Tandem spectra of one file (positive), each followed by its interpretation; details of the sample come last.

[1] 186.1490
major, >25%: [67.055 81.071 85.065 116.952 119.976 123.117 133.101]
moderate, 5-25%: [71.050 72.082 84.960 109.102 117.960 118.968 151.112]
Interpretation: C10H20NO2+; most likely C10H16O2 as [M+NH4]+. No structure assigned. RT = 5.3 min.
Peak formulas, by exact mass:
- 67.055 = C5H7+
- 71.050 = C4H7O+
- 81.071 = C6H9+
- 85.065 = C5H9O+
- 109.102 = C8H13+
- 123.117 = C9H15+
- 133.101 = C10H13+
- 151.112 = C10H15O+

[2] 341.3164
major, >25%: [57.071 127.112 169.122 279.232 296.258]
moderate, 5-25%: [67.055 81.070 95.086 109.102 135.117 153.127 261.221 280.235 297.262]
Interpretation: Best ion formula, uncertain: C20H41N2O2+. RT = 5.3 min.
Peak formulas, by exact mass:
- 57.071 = C4H9+
- 67.055 = C5H7+
- 81.070 = C6H9+
- 95.086 = C7H11+
- 109.102 = C8H13+
- 127.112 = C8H15O+
- 135.117 = C10H15+
- 153.127 = C10H17O+
- 169.122 = C10H17O2+
- 296.258 = C18H34NO2+

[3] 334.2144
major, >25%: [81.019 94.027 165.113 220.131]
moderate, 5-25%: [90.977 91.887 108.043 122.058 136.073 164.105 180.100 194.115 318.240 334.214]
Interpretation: Best ion formula, uncertain: C18H33KNO2+. Another ion of the same compound would help confirm this. Much of the strong signal is not assigned to this ion. RT = 5.3 min

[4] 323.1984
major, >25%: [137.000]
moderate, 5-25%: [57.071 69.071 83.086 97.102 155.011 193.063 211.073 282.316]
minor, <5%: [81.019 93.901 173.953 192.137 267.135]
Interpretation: [M+H]+ of C15H31O5P; best candidate, uncertain: butyl 3-dibutoxyphosphorylpropanoate, CCCCOC(=O)CCP(=O)(OCCCC)OCCCC. Likely class: Organic phosphonic acids and derivatives. RT = 5.3 min.
Chance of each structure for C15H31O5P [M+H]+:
- butyl 3-dibutoxyphosphorylpropanoate, CCCCOC(=O)CCP(=O)(OCCCC)OCCCC (69%)
- something else (31%)
Peak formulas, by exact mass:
- 57.071 = C4H9+
- 69.071 = C5H9+
- 83.086 = C6H11+
- 97.102 = C7H13+
- 137.000 = C3H6O4P+
- 155.011 = C3H8O5P+
- 193.063 = C7H14O4P+
- 211.073 = C7H16O5P+

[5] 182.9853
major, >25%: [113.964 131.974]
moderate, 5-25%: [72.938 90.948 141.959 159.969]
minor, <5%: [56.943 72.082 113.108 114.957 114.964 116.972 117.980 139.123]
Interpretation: Likely inorganic or metal-containing ion. RT = 5.3 min

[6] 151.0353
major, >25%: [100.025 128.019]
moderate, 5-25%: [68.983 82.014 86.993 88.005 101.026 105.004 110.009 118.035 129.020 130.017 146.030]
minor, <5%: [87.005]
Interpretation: Reads as magnesium adduct ion (MgC5H7N2O2+). RT = 5.4 min

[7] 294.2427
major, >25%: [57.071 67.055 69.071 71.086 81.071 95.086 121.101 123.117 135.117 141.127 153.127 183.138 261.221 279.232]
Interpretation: Best ion formula, uncertain: C18H32NO2+. RT = 5.4 min.
Peak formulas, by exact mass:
- 57.071 = C4H9+
- 67.055 = C5H7+
- 69.071 = C5H9+
- 71.086 = C5H11+
- 81.071 = C6H9+
- 95.086 = C7H11+
- 121.101 = C9H13+
- 123.117 = C9H15+
- 135.117 = C10H15+
- 141.127 = C9H17O+
- 153.127 = C10H17O+
- 183.138 = C11H19O2+

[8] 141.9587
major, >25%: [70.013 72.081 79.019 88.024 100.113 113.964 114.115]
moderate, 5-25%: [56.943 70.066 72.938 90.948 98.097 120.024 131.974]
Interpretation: Reads as iron adduct ion (FeC3H4NO2+). A better scan would help confirm this. RT = 5.4 min

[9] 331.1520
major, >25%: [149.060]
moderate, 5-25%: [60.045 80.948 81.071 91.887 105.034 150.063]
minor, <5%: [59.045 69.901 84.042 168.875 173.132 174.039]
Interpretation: [M+Na]+ of C17H24O5; best candidate, uncertain: 2-(2-hexanoyloxyethoxy)ethyl benzoate, CCCCCC(=O)OCCOCCOC(=O)c1ccccc1. Likely class: Benzene and substituted derivatives. Another ion of the same compound would help confirm this. RT = 5.4 min.
Peak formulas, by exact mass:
- 81.071 = C6H9+
- 105.034 = C7H5O+
- 149.060 = C9H9O2+
- 173.132 = C13H17+

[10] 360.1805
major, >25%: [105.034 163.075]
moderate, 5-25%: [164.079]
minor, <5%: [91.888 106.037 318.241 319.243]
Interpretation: [M+NH4]+ of C20H22O5; probably Di(propylene glycol) dibenzoate, CC(COCC(C)OC(=O)c1ccccc1)OC(=O)c1ccccc1 or a near isomer. Likely class: Benzene and substituted derivatives. A better scan would help confirm this. RT = 5.5 min.
Chance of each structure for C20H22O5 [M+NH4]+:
- Di(propylene glycol) dibenzoate, CC(COCC(C)OC(=O)c1ccccc1)OC(=O)c1ccccc1 (25%)
- 2-(2-benzoyloxypropoxy)propyl benzoate, CC(COC(=O)c1ccccc1)OCC(C)OC(=O)c1ccccc1 (11%)
- 2-(1-benzoyloxypropan-2-yloxy)propyl benzoate, CC(COC(=O)c1ccccc1)OC(C)COC(=O)c1ccccc1 (4%)
- 3-(3-benzoyloxypropoxy)propyl benzoate, O=C(OCCCOCCCOC(=O)c1ccccc1)c1ccccc1 (4%)
- something else (56%)
Peak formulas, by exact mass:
- 105.034 = C7H5O+
- 163.075 = C10H11O2+

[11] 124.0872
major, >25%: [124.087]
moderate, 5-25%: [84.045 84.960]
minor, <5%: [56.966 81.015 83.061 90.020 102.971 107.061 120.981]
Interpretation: Composition C6H10N3+; not identified further. A better scan would help confirm this. RT = 5.5 min

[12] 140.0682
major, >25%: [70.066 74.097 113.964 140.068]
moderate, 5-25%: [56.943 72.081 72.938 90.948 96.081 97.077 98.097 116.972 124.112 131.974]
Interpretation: Not annotated. RT = 5.5 min

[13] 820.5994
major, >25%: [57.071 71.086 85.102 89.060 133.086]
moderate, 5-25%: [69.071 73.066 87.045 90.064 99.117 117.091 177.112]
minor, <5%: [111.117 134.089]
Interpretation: C40H86NO15+; most likely C40H82O15 as [M+NH4]+. No structure assigned. RT = 5.6 min.
Chance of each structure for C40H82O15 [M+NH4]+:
- CCCCCCCCCCCCOCCOCCOCCOCCOCCOCCOCCOCCOCCOCCOCCOCCOCCOCCO (30%)
- something else (70%)
Peak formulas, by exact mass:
- 57.071 = C4H9+
- 69.071 = C5H9+
- 71.086 = C5H11+
- 73.066 = C4H9O+
- 85.102 = C6H13+
- 87.045 = C4H7O2+
- 89.060 = C4H9O2+
- 99.117 = C7H15+
- 111.117 = C8H15+
- 117.091 = C6H13O2+
- 133.086 = C6H13O3+
- 177.112 = C8H17O4+

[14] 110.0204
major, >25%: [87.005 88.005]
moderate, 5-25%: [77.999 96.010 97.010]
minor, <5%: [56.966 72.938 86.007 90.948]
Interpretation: Reads as magnesium adduct ion (MgC2H4N3O+). A better scan would help confirm this. RT = 5.6 min

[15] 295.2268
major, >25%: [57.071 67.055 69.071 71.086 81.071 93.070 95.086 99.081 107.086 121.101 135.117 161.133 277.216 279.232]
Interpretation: C18H31O3+; most likely C18H30O3 as [M+H]+. No structure assigned. Likely class: Fatty Acyls. RT = 5.6 min.
Peak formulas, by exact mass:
- 57.071 = C4H9+
- 67.055 = C5H7+
- 69.071 = C5H9+
- 71.086 = C5H11+
- 81.071 = C6H9+
- 93.070 = C7H9+
- 95.086 = C7H11+
- 99.081 = C6H11O+
- 107.086 = C8H11+
- 121.101 = C9H13+
- 135.117 = C10H15+
- 161.133 = C12H17+
- 277.216 = C18H29O2+

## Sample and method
Source: Homo sapiens
Acquired on: Q Exactive
Study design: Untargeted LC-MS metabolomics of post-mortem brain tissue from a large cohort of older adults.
This injection: material: brain tissue
Study: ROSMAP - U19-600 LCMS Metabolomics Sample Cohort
Keywords: brain
